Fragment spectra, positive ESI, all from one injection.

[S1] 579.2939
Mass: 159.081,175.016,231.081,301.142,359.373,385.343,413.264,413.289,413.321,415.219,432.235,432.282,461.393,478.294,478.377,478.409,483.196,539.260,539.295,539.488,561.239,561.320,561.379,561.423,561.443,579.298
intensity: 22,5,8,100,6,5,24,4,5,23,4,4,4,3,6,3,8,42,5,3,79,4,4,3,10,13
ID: Tentative composition C32H44NaO8+. A better scan would help confirm this. tR 176 s.
Peak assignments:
m/z 159.081 C11H11O+
m/z 231.081 C17H11O+
m/z 413.264 C24H38NaO4+ (C8H6O4 lost)
m/z 483.196 C25H32NaO8+ (C7H12 lost)
m/z 539.260 C29H40NaO8+ (C3H4 lost)
m/z 579.298 precursor

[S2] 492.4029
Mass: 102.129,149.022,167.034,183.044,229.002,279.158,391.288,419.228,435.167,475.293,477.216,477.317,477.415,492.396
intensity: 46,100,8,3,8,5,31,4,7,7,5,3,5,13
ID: Tentative composition C30H54NO4+. A better scan would help confirm this. tR 232 s.
Peak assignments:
m/z 102.129 C6H16N+
m/z 149.022 C8H5O3+
m/z 167.034 C8H7O4+
m/z 279.158 C16H23O4+

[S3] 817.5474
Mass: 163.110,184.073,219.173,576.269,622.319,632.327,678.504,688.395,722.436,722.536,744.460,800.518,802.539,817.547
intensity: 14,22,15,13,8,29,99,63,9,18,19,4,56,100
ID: Tentative composition C48H73N4O7+. A better scan would help confirm this. tR 307 s.
Peak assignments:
m/z 163.110 C9H13N3+•
m/z 576.269 C32H38N3O7+
m/z 678.504 C38H68N3O7+ (C10H5N lost)
m/z 688.395 C40H54N3O7+ (C8H19N lost)
m/z 722.536 C45H72NO6+ (C3HN3O lost)
m/z 744.460 C44H62N3O7+ (C4H11N lost)
m/z 800.518 C48H70N3O7+ (NH3 lost)
m/z 817.547 precursor

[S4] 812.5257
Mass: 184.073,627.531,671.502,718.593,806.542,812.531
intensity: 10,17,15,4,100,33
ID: Tentative composition C47H75NO8P+. A better scan would help confirm this. Much of the strong signal is not assigned to this ion. tR 340 s.

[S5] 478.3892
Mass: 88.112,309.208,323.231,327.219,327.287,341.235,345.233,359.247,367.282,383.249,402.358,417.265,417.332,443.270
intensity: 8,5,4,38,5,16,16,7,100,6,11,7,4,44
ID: Tentative composition C29H52NO4+. A better scan would help confirm this. Much of the strong signal is not assigned to this ion. tR 186 s.

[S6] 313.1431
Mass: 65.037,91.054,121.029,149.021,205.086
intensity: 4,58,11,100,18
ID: Tentative composition C19H21O4+. A better scan would help confirm this. Much of the strong signal is not assigned to this ion. tR 308 s.

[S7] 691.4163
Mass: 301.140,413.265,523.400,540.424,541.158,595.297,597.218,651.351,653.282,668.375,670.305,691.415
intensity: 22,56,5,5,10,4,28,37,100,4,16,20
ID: C40H60NaO8+; most likely C40H60O8 as [M+Na]+. No structure assigned. Much of the strong signal is not assigned to this ion. tR 222 s.

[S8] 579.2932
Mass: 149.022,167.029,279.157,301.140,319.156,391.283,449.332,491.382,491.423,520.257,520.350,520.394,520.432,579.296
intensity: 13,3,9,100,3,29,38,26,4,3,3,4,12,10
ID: Ion formula C32H44NaO8+; adduct and structure open. A better scan would help confirm this. tR 304 s.
Peak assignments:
m/z 279.157 C14H24NaO4+
m/z 301.140 C16H22NaO4+
m/z 579.296 precursor

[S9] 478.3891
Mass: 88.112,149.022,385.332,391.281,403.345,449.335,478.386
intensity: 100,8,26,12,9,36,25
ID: Tentative composition C29H52NO4+. tR 204 s.
Peak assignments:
m/z 88.112 C5H14N+
m/z 385.332 C23H45O4+ (C6H7N lost)
m/z 478.386 precursor

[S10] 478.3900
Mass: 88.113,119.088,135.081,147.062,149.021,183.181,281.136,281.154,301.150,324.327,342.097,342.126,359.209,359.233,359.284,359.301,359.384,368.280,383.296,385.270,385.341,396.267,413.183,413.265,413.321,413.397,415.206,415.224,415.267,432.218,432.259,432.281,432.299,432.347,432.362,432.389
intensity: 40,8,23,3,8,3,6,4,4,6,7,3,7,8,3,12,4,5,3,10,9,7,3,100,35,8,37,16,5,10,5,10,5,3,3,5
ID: Tentative composition C29H52NO4+. A better scan would help confirm this. Much of the strong signal is not assigned to this ion. tR 175 s.

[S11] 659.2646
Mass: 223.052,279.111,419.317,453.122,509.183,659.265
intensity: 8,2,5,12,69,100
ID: C33H50KO7P2+; most likely C33H50O7P2 as [M+K]+. No structure assigned. Another ion of the same compound would help confirm this. tR 280 s.
Peak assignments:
m/z 419.317 C26H43O4+
m/z 659.265 precursor

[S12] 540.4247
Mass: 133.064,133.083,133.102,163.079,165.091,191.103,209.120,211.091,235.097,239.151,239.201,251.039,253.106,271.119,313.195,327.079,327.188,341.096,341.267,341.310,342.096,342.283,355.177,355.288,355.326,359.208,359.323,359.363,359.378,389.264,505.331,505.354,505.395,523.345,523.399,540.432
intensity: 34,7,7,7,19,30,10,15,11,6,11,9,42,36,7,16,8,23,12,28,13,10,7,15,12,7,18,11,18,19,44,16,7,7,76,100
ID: Losses from the precursor: NH3 to 523.399. tR 221 s.

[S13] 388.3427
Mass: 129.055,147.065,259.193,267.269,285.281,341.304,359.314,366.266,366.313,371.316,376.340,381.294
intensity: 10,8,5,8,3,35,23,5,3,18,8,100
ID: Tentative composition C22H46NO4+. Much of the strong signal is not assigned to this ion. tR 219 s.

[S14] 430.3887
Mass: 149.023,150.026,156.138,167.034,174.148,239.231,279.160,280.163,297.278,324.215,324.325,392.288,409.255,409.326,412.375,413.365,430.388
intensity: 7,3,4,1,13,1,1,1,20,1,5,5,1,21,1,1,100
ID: C25H52NO4+; most likely C25H51NO4 as [M+H]+. No structure assigned. Likely class: Fatty Acyls. A better scan would help confirm this. tR 240 s.
Peak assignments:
m/z 156.138 C9H18NO+
m/z 174.148 C9H20NO2+
m/z 297.278 C19H37O2+ (C6H15NO2 lost)
m/z 324.325 C21H42NO+ (C4H10O3 lost)
m/z 430.388 precursor

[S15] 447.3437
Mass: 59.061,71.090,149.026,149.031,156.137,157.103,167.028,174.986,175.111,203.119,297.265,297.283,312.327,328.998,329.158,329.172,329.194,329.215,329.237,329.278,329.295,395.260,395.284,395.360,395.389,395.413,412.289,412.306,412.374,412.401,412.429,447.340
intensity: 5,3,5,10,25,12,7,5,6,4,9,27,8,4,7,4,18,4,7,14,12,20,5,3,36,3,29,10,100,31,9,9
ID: Losses from the precursor: H2O + NH3 to 412.306. Fragments with one fitting formula: 59.061 C2H7N2+. tR 311 s.

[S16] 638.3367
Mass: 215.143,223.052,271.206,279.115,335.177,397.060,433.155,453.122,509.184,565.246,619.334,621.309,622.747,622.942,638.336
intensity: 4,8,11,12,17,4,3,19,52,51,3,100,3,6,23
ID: Tentative composition C33H54NO7P2+. tR 276 s.
Possible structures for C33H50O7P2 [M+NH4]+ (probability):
CC(C)(C)c1ccc(OP2OCC3(CO2)COP(=O)(Oc2ccc(C(C)(C)C)cc2C(C)(C)C)OC3)c(C(C)(C)C)c1: 39%
something else: 61%
Peak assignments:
m/z 215.143 C15H19O+
m/z 223.052 C11H12O3P+
m/z 271.206 C19H27O+
m/z 279.115 C15H20O3P+
m/z 335.177 C19H28O3P+
m/z 397.060 C17H19O7P2+
m/z 453.122 C21H27O7P2+ (C12H27N lost)
m/z 509.184 C25H35O7P2+ (C8H19N lost)
m/z 565.246 C29H43O7P2+ (C4H11N lost)
m/z 621.309 C33H51O7P2+ (NH3 lost)
m/z 638.336 precursor

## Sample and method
Species: Mus musculus
Genotype: Abca1/Abcg1 double knockout, rod specific
Time: 1 year old
Material: retinal tissue
Data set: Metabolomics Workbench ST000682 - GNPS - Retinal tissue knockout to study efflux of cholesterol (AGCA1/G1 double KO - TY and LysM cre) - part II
